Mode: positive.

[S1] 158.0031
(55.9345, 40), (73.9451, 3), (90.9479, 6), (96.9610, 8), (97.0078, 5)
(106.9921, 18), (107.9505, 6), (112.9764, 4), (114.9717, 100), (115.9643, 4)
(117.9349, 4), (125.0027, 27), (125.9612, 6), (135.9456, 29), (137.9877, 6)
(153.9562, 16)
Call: Reads as inorganic or metal-containing ion. (p = 0.80). It comes off at 166 s. Collision energy 30.

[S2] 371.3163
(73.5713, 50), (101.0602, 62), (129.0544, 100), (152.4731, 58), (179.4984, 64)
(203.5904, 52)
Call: The ion is C22H43O4+. A better scan would help confirm this. Some main peaks are unassigned, so the spectrum may be mixed. It comes off at 182 s. Collision energy 30.

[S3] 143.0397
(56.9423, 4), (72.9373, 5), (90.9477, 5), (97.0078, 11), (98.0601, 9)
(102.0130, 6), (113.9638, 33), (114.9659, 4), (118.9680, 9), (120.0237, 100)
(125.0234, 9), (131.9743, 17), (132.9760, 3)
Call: Low-mass fragments fit 98.0601 C5H8NO+. Formula: undetermined. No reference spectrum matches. The spectrum may be mixed. It comes off at 139 s. Collision energy 30.

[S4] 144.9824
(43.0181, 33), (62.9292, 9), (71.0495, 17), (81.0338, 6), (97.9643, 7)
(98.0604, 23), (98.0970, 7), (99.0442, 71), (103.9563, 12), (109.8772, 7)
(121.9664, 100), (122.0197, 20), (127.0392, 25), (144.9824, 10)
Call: Reads as inorganic or metal-containing ion. A better scan would help confirm this. (p = 0.78) The spectrum may be mixed. It comes off at 181 s. Collision energy 30.

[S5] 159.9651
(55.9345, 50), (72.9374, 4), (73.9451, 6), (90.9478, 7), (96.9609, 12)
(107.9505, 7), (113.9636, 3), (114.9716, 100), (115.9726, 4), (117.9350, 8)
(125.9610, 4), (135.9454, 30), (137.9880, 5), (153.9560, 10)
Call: Reads as inorganic or metal-containing ion. (p = 0.80) The spectrum may be mixed. It comes off at 150 s. Collision energy 30.

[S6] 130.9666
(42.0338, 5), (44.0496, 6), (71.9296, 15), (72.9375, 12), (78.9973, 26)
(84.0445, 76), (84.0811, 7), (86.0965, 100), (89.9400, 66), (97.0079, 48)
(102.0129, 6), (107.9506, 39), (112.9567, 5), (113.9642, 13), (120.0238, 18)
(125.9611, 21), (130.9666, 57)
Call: Formula: undetermined. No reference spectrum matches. It comes off at 122 s. Collision energy 30.

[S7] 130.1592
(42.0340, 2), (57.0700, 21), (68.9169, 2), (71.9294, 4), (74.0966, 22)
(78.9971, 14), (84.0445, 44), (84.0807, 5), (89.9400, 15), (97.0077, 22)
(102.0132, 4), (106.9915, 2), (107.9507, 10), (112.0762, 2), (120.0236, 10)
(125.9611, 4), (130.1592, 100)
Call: Tentative composition C8H20N+. It comes off at 196 s. Collision energy 30.

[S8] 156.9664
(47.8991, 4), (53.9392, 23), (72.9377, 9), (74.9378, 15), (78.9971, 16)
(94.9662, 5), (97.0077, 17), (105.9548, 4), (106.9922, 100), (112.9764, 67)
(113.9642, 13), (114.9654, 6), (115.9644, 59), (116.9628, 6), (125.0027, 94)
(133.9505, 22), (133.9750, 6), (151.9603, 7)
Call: Reads as inorganic or metal-containing ion. (p = 0.80). It comes off at 176 s. Collision energy 30.

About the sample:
Sample origin: Thermus thermophilus
MS platform: Thermo Orbitrap Exploris 120
Strain: isolate AR1
Material: sterilized milk culture
Group: thermophile
Treatment: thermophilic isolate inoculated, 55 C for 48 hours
Method: positive ion mode
Run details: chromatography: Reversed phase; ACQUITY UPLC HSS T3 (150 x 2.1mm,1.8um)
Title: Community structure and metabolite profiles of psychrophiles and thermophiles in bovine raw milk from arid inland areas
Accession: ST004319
